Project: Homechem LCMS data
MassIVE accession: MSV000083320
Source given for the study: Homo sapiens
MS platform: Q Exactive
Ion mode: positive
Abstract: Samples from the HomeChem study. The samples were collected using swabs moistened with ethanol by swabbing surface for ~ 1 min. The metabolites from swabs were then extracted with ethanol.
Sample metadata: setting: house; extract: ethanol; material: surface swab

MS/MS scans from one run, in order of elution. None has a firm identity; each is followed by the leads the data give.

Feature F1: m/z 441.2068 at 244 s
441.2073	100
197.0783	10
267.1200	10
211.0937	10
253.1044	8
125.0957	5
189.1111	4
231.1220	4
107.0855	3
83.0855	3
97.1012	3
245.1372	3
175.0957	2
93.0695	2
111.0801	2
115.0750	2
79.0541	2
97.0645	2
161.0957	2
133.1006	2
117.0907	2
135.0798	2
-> Ion formula probably C20H34NaO9+.
Peak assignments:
79.0541 = C6H7+
83.0855 = C6H11+
93.0695 = C7H9+
97.0645 = C6H9O+
97.1012 = C7H13+
107.0855 = C8H11+
111.0801 = C7H11O+
115.0750 = C6H11O2+
117.0907 = C6H13O2+
133.1006 = C10H13+
161.0957 = C11H13O+
175.0957 = C8H15O4+
189.1111 = C9H17O4+
197.0783 = C8H14NaO4+
211.0937 = C9H16NaO4+
231.1220 = C11H19O5+
245.1372 = C12H21O5+
253.1044 = C11H18NaO5+
267.1200 = C12H20NaO5+
441.2073 = C20H34NaO9+ (precursor)

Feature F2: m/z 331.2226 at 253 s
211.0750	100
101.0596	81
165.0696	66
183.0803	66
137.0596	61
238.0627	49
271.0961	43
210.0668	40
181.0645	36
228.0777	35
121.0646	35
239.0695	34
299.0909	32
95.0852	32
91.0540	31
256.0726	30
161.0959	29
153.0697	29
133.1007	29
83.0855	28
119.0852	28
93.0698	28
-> Fragments with one fitting formula: 137.0596 C8H9O2+, 133.1007 C10H13+, 121.0646 C8H9O+, 119.0852 C9H11+, 101.0596 C5H9O2+, 95.0852 C7H11+, 93.0698 C7H9+, 91.0540 C7H7+, 83.0855 C6H11+. Often a marker: 91.0540 (benzyl or tropylium); isomers are possible.

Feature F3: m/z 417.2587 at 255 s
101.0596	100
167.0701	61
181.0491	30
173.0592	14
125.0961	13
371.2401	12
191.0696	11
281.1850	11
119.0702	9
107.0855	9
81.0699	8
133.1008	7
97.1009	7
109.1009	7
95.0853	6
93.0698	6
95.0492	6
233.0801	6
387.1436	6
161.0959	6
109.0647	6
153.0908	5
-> Formula candidates: C20H37N2O7+ (score 0.59, explains 88%). If C20H37N2O7+: assigned ions: 281.1850 C15H25N2O3+, 191.0696 C11H11O3+, 181.0491 C9H9O4+, 173.0592 C11H9O2+, 167.0701 C9H11O3+, 161.0959 C11H13O+, 153.0908 C9H13O2+, 133.1008 C10H13+, 119.0702 C5H11O3+, 109.1009 C8H13+, 109.0647 C7H9O+, 107.0855 C8H11+, 101.0596 C5H9O2+, 97.1009 C7H13+, 95.0853 C7H11+, 95.0492 C6H7O+, 93.0698 C7H9+, 81.0699 C6H9+.

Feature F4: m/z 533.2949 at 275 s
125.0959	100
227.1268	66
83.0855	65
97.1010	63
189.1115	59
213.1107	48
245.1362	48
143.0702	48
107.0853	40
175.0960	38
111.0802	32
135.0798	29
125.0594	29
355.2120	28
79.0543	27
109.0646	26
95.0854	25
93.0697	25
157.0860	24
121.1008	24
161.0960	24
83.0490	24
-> Formula candidates: C27H41N4O7+ (score 0.11, explains 100%). Fragments with one fitting formula: 157.0860 C8H13O3+, 143.0702 C7H11O3+, 125.0594 C7H9O2+, 121.1008 C9H13+, 111.0802 C7H11O+, 109.0646 C7H9O+, 107.0853 C8H11+, 97.1010 C7H13+, 95.0854 C7H11+, 93.0697 C7H9+, 83.0855 C6H11+, 83.0490 C5H7O+, 79.0543 C6H7+.

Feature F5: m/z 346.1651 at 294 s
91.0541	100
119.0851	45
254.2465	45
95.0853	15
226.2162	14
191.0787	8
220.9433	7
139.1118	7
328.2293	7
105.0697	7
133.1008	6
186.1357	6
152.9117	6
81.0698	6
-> Ion C19H24NO5+, likely [M+NH4]+ of C19H20O5; structure open.
Peak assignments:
81.0698 = C6H9+
91.0541 = C7H7+
95.0853 = C7H11+
105.0697 = C8H9+
119.0851 = C9H11+
133.1008 = C10H13+
139.1118 = C9H15O+

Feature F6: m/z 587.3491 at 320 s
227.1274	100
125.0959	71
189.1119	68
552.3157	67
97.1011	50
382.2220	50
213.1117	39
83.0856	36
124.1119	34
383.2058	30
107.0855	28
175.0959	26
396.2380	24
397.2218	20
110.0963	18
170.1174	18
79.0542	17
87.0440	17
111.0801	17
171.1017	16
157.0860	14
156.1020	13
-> Fragments with one fitting formula: 171.1017 C9H15O3+, 170.1174 C9H16NO2+, 157.0860 C8H13O3+, 156.1020 C8H14NO2+, 124.1119 C8H14N+, 111.0801 C7H11O+, 110.0963 C7H12N+, 107.0855 C8H11+, 97.1011 C7H13+, 87.0440 C4H7O2+, 83.0856 C6H11+, 79.0542 C6H7+.

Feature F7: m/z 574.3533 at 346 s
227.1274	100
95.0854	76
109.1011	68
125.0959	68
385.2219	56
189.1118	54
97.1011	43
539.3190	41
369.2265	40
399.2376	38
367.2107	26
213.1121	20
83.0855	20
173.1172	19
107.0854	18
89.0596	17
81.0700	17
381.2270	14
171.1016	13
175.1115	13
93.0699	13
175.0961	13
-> Fragments with one fitting formula: 173.1172 C9H17O3+, 171.1016 C9H15O3+, 109.1011 C8H13+, 107.0854 C8H11+, 97.1011 C7H13+, 95.0854 C7H11+, 93.0699 C7H9+, 89.0596 C4H9O2+, 83.0855 C6H11+, 81.0700 C6H9+. Often a marker: 89.0596 (polyethylene glycol unit); isomers are possible.

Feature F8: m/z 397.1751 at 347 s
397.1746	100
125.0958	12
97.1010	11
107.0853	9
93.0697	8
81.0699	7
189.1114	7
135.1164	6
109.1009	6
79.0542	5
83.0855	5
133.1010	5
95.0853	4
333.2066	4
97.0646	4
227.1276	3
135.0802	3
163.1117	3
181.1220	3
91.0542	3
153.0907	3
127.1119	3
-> Fragments with one fitting formula: 163.1117 C11H15O+, 135.1164 C10H15+, 133.1010 C10H13+, 127.1119 C8H15O+, 109.1009 C8H13+, 107.0853 C8H11+, 97.1010 C7H13+, 97.0646 C6H9O+, 95.0853 C7H11+, 93.0697 C7H9+, 91.0542 C7H7+, 83.0855 C6H11+, 81.0699 C6H9+, 79.0542 C6H7+. Often a marker: 91.0542 (benzyl or tropylium); isomers are possible.

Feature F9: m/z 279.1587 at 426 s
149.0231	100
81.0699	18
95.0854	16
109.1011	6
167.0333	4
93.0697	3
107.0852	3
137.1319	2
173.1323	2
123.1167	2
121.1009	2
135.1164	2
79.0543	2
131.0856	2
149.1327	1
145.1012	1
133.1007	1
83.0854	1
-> Ion C16H23O4+, likely [M+H]+ of C16H22O4; structure open. Class: Benzene and substituted derivatives.
Peak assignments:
81.0699 = C6H9+
95.0854 = C7H11+
109.1011 = C8H13+
149.0231 = C8H5O3+
Chance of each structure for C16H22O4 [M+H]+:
30% Dibutyl phthalate, CCCCOC(=O)c1ccccc1C(=O)OCCCC
8% Diisobutyl phthalate, CC(C)COC(=O)c1ccccc1C(=O)OCC(C)C
62% other

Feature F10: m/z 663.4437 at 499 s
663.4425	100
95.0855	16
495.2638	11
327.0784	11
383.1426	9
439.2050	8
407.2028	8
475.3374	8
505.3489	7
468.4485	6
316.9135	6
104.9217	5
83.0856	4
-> Ion formula probably C36H64NaO9+. Another ion of the same compound would help confirm this.
